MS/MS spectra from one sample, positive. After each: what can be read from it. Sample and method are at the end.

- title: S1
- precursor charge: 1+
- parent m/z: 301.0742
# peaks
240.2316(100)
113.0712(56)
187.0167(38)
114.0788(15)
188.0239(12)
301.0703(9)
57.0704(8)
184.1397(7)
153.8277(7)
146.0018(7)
Ion formula probably C18H15NaOP+. This ion alone may not settle the call. Much of the strong signal is not assigned to this ion. Observed at 5.5 min.

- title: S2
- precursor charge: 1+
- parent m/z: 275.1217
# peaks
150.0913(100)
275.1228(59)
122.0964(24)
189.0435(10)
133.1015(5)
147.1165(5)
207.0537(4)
Tentative formulas, best first: C11H19N2O6+ (score 0.67, explains 69%). Top candidate: [M+H]+ of C11H18N2O6. Assuming C11H19N2O6+: assigned ions: 150.0913 C9H12NO+, 133.1015 C10H13+, 122.0964 C8H12N+. Observed at 5.1 min.

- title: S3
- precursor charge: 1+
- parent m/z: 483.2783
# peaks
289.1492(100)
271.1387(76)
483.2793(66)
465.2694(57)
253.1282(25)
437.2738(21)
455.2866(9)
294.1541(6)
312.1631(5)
Losses from the precursor: H2O to 465.2694, CH2O2 to 437.2738. Observed at 5.1 min.

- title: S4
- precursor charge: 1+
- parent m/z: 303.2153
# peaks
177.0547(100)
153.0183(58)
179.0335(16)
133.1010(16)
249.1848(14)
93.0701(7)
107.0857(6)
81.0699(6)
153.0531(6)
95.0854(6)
Ion formula probably C16H31O5+. Observed at 5.0 min.

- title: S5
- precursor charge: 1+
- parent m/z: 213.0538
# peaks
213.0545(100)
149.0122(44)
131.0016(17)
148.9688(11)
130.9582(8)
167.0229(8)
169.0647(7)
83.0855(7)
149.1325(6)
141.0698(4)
The ion is C13H9O3+. Observed at 5.1 min.

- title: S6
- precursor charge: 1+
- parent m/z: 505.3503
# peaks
199.1481(100) [C15H19+]
187.1478(82) [C14H19+]
213.1636(57) [C16H21+]
423.3252(55) [C29H43O2+ (loss of CH6O4)]
201.1635(51) [C15H21+]
405.3150(42) [C29H41O+]
203.1433(41) [C14H19O+]
175.1482(41) [C13H19+]
147.1168(36) [C11H15+]
229.1588(32) [C16H21O+]
[M+H]+ of C30H48O6; probably Myrianthic acid, CC1CCC2(C(=O)O)CCC3(C)C(=CCC4C5(C)CC(O)C(O)C(C)(CO)C5CCC43C)C2C1(C)O or a near isomer. Likely class: Prenol lipids. Observed at 5.8 min.
Possible structures for C30H48O6 [M+H]+ (probability): 1,2,3,19-Tetrahydroxyurs-12-en-28-oic acid, CC1CCC2(C(=O)O)CCC3(C)C(=CCC4C5(C)C(O)C(O)C(O)C(C)(C)C5CCC43C)C2C1(C)O 22% | Myrianthic acid, CC1CCC2(C(=O)O)CCC3(C)C(=CCC4C5(C)CC(O)C(O)C(C)(CO)C5CCC43C)C2C1(C)O 21% | Roxburic acid, CC1CCC2(C(=O)O)CCC3(C)C(=CCC4C5(C)CC(O)C(O)C(C)(C)C5CC(O)C43C)C2C1(C)O 4% | not listed 53%

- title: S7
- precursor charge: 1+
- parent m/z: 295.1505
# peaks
295.1514(100) [C14H24NaO5+ (precursor)]
212.9762(11)
95.0856(7) [C7H11+]
253.1416(7) [C12H22NaO4+ (loss of C2H2O)]
230.9871(5)
107.0854(3) [C8H11+]
109.1011(3) [C8H13+]
150.0909(3)
122.0968(3)
121.1014(2) [C9H13+]
Ion formula probably C14H24NaO5+. This ion alone may not settle the call. Observed at 5.0 min.

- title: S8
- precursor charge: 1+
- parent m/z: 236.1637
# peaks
138.0913(100) [C8H12NO+ (loss of C6H10O)]
121.0647(67) [C8H9O+]
131.0015(56)
149.0121(37)
112.9910(28)
71.0855(11) [C5H11+]
99.0802(7) [C6H11O+]
236.1653(7) [C14H22NO2+ (precursor)]
154.0173(7)
172.0283(7)
Ion formula probably C14H22NO2+. This ion alone may not settle the call. Observed at 4.9 min.

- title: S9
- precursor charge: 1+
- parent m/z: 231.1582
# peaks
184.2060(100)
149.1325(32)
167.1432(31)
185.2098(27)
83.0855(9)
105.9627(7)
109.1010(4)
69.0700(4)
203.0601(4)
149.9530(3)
Ion C12H23O4+, likely [M+H]+ of C12H22O4; structure open. Much of the strong signal is not assigned to this ion. Observed at 5.0 min.

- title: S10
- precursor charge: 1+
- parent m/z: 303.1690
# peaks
243.1491(100) [C15H19N2O+ (loss of C2H4O2)]
303.1696(86) [C17H23N2O3+ (precursor)]
166.0862(18) [C9H12NO2+]
285.1593(6) [C17H21N2O2+ (loss of H2O)]
230.1409(5)
256.2266(5)
73.0284(4) [C3H5O2+]
287.1386(4) [C16H19N2O3+ (loss of CH4)]
267.1495(4)
148.0758(4)
Tentatively CCC1=C(C)C(=O)NC1=Cc1[nH]c(C)c(CCC(=O)O)c1C or a related isomer (C17H22N2O3, [M+H]+). Likely class: Tetrapyrroles and derivatives. Observed at 5.1 min.
Possible structures for C17H22N2O3 [M+H]+ (probability): CCC1=C(C)C(=O)NC1=Cc1[nH]c(C)c(CCC(=O)O)c1C 29% | CCC1=C(CC)C(=Cc2[nH]cc(CCC(=O)O)c2C)NC1=O 5% | CCC1=C(C)C(=O)NC1=Cc1cc(C)c(CCCC(=O)O)[nH]1 4% | not listed 62%

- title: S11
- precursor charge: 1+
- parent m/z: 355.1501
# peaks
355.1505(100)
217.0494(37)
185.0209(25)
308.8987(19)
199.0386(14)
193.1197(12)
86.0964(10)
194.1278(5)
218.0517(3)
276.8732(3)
By mass alone: 86.0964 C5H12N+. Commonly read as 86.0964 (leucine or isoleucine immonium), though other structures fit. Observed at 5.1 min.

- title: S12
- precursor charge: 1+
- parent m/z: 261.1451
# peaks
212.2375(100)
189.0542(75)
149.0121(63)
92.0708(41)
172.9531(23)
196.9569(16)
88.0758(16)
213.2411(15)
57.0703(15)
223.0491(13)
The ion is C14H22NaO3+. This ion alone may not settle the call. Observed at 5.5 min.

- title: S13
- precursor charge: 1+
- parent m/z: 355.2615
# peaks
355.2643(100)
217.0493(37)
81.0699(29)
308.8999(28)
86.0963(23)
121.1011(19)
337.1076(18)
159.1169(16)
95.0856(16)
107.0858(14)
By mass alone: 159.1169 C12H15+, 121.1011 C9H13+, 107.0858 C8H11+, 95.0856 C7H11+, 86.0963 C5H12N+, 81.0699 C6H9+. Commonly read as 86.0963 (leucine or isoleucine immonium), though other structures fit. Observed at 4.9 min.

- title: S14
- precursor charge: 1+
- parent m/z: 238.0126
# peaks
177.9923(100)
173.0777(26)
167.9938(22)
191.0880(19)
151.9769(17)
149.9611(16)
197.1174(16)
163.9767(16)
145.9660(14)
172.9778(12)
Reads as iron adduct ion (FeC6H14O6+). Observed at 5.3 min.

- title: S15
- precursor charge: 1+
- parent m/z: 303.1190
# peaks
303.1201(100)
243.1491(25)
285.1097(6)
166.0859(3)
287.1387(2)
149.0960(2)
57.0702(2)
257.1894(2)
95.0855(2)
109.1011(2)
Ion formula probably C15H20NaO5+. This scan alone may not settle the call. Observed at 5.1 min.

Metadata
Sample origin: Gorilla gorilla
MS platform: Q Exactive
Study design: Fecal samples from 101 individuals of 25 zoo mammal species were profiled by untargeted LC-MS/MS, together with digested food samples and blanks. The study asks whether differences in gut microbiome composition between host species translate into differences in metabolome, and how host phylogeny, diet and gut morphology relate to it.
Material: feces
Method: LC-MS/MS, Q Exactive, DDA
Extract: 50% methanol
Data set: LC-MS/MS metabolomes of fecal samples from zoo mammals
